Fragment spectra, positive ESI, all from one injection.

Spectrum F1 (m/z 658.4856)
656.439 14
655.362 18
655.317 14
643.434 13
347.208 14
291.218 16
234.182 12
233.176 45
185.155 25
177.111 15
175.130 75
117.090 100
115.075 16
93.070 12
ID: Small ions: 93.070 C7H9+. RT 319 s.

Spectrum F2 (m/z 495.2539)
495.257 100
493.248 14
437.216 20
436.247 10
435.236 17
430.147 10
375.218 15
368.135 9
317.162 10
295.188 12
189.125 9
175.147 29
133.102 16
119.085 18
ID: Tentative composition C24H40NaO9+. A better scan would help confirm this. RT 321 s.

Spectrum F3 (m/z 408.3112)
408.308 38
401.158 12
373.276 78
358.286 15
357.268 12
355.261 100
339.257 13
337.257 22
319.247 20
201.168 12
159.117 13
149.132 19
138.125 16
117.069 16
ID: [M+NH4]+ of C24H38O4; best candidate, uncertain: 3a,7k-chenodeoxy-cholic-acid, CC(CCC(=O)O)C1CCC2C3C(=O)CC4CC(O)CCC4(C)C3CCC12C. RT 323 s.

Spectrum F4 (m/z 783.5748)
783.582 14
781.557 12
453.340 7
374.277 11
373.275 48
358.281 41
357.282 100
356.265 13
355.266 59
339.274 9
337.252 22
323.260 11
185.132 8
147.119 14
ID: Tentative composition C48H79O8+. A better scan would help confirm this. RT 324 s.

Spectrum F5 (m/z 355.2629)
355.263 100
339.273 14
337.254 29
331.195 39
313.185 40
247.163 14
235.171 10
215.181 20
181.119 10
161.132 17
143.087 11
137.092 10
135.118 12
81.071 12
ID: Tentative composition C24H35O2+. RT 325 s.

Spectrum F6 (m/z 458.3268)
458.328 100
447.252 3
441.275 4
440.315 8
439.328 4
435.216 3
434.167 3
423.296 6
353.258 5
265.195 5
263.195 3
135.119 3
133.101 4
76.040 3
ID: Tentative composition C28H44NO4+. RT 325 s.

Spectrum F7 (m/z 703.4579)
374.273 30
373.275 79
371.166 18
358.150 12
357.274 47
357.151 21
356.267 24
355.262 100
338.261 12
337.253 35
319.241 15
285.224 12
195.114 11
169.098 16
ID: No annotation. RT 326 s.

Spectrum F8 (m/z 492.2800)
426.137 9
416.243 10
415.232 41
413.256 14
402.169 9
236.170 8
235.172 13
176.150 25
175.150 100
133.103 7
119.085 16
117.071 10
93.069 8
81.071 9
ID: Ion formula C23H42NO10+; adduct and structure open. A better scan would help confirm this. Some main peaks are unassigned, so the spectrum may be mixed. RT 326 s.

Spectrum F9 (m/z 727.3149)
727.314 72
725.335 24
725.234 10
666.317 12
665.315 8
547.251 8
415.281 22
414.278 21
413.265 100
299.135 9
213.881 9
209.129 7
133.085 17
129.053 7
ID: Tentative composition C33H52NaO16+. A better scan would help confirm this. RT 327 s.
Fragment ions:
  129.053 C4H10NaO3+
  133.085 C6H13O3+
  413.265 C24H38NaO4+
  547.251 C27H40NaO10+
  665.315 C32H50NaO13+ (loss of CH2O3)
  666.317 C32H51NaO13+•
  727.314 C33H52NaO16+ (precursor)

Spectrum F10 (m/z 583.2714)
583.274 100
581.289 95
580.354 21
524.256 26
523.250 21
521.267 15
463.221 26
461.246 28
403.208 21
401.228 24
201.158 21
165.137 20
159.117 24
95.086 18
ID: Tentative composition C27H44NaO12+. A better scan would help confirm this. RT 329 s.

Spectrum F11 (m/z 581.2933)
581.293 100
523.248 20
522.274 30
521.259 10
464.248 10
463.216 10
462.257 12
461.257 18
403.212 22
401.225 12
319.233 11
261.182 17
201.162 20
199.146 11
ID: Tentative composition C28H46NaO11+. A better scan would help confirm this. RT 332 s.

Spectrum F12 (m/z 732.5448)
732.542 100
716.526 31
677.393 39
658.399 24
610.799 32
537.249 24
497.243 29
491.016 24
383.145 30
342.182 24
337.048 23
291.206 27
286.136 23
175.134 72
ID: Tentative composition C36H78NO13+. A better scan would help confirm this. RT 333 s.

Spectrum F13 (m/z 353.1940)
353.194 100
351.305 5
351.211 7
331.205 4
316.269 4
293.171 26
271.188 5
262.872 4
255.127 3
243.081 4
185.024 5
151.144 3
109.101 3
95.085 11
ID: Tentative composition C17H30NaO6+. RT 333 s.
Fragment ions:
  95.085 C7H11+
  109.101 C8H13+
  271.188 C13H28NaO4+ (loss of C4H2O2)
  293.171 C15H26NaO4+ (loss of C2H4O2)
  353.194 C17H30NaO6+ (precursor)

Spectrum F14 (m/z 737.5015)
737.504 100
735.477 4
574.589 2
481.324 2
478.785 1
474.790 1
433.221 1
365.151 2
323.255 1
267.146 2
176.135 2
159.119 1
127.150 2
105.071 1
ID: Ion formula C36H74NaO13+; adduct and structure open. Another ion of the same compound would help confirm this. RT 333 s.

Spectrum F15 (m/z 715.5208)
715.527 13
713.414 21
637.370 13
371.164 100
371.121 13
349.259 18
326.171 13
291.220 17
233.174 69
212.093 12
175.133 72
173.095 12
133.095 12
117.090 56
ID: Ion formula C36H75O13+; adduct and structure open. RT 334 s.

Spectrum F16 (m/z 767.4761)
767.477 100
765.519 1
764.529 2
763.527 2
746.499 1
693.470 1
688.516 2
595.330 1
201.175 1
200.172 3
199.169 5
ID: [M+Na]+ of C36H72O15; best candidate, uncertain: CCCCCCCCCC(=O)OCCOCCOCCOCCOCCOCCOCCOCCOCCOCCOCCOCCOCCO. RT 337 s.

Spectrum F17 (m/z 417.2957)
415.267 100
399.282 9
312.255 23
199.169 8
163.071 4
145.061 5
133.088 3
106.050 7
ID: Tentative composition C21H41N2O6+. A better scan would help confirm this. Some main peaks are unassigned, so the spectrum may be mixed. RT 338 s.

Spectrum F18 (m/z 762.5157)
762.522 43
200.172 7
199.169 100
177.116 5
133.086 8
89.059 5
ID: Likely CCCCCCCCCC(=O)OCCOCCOCCOCCOCCOCCOCCOCCOCCOCCOCCOCCOCCO (C36H72O15, [M+NH4]+). Class: Fatty Acyls. RT 338 s.
Chance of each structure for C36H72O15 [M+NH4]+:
  73% CCCCCCCCCC(=O)OCCOCCOCCOCCOCCOCCOCCOCCOCCOCCOCCOCCOCCO
  27% other
Fragment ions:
  89.059 C4H9O2+ (*CCOCCO)
  133.086 C6H13O3+ (*CCOCCOCCO)
  199.169 C12H23O2+ (*CCOC(=O)CCCCCCCCC)
  762.522 C36H76NO15+ (precursor)

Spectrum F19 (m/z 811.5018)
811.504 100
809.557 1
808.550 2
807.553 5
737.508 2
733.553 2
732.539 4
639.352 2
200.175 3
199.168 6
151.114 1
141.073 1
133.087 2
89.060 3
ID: [M+Na]+ of C38H76O16; best candidate, uncertain: CCCCCCCCCC(=O)OCCOCCOCCOCCOCCOCCOCCOCCOCCOCCOCCOCCOCCOCCO. RT 338 s.

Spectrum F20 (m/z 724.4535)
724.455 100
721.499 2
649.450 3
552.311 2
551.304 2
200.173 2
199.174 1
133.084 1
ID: Tentative composition C34H68NaO14+. What was isolated is the M+1 isotope of that ion. RT 338 s.

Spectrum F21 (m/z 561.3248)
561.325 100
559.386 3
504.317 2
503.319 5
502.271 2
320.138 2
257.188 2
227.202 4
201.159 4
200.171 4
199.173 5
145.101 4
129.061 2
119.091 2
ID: Ion formula C26H50NaO11+; adduct and structure open. A better scan would help confirm this. RT 338 s.

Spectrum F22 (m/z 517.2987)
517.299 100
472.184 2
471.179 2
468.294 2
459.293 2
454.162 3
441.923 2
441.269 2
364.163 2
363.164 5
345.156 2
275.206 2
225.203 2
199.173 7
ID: No annotation. RT 339 s.

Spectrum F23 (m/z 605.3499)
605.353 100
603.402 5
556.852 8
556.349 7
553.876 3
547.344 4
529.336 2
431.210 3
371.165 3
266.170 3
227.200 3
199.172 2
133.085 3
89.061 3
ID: Ion formula C28H54NaO12+; adduct and structure open. A better scan would help confirm this. RT 340 s.

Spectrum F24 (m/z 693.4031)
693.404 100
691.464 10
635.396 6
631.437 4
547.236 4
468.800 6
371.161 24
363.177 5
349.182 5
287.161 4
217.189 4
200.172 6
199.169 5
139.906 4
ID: Tentative composition C32H62NaO14+. Another ion of the same compound would help confirm this. RT 340 s.

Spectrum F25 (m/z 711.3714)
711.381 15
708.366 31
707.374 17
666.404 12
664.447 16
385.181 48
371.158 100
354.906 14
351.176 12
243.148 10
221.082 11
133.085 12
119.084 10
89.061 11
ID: Small ions: 119.084 C9H11+. RT 345 s.

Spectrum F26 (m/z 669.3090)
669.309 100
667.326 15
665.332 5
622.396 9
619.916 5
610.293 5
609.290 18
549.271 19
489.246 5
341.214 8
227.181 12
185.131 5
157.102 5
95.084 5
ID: Tentative composition C31H50NaO14+. RT 345 s.

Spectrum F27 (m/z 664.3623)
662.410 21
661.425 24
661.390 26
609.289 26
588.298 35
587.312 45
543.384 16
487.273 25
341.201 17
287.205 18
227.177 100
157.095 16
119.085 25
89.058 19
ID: Small ions: 119.085 C9H11+. RT 346 s.

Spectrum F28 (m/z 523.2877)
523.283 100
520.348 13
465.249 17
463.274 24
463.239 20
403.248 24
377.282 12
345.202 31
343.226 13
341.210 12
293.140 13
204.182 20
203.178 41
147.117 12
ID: Tentative composition C26H44NaO9+. A better scan would help confirm this. RT 347 s.

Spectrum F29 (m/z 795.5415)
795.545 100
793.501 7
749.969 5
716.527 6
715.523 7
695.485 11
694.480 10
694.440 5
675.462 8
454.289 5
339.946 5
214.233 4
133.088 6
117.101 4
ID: Tentative composition C39H80NaO14+. Another ion of the same compound would help confirm this. RT 348 s.

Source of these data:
Organism or sample type: Homo sapiens
MS platform: maXis impact HD
Material: stool (fecal swab)
Extract: 90% ethanol-water
Method: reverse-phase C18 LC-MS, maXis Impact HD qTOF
Title: American Gut Phase 1 - Metabolomics
